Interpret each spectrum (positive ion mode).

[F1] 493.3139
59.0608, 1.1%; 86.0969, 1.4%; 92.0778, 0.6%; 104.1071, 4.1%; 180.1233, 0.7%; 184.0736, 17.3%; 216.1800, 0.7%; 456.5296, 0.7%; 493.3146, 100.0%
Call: No confident formula. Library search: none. RT 13.1 min.

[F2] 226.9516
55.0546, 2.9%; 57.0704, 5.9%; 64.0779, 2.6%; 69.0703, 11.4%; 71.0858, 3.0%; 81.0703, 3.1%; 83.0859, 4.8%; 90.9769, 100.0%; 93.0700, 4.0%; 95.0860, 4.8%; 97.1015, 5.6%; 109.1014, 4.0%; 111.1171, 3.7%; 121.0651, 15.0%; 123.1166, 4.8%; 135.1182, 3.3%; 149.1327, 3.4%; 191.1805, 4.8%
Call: No confident formula. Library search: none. RT 13.0 min.

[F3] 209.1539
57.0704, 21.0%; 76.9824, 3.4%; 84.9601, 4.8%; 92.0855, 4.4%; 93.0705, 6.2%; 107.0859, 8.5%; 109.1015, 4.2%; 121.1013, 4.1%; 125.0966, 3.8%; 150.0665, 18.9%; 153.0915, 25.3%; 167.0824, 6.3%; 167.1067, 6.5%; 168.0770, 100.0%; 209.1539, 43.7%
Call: Composition C13H21O2+; not identified further. This scan alone may not settle the call. RT 12.9 min.

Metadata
Run type: pooled QC
Method: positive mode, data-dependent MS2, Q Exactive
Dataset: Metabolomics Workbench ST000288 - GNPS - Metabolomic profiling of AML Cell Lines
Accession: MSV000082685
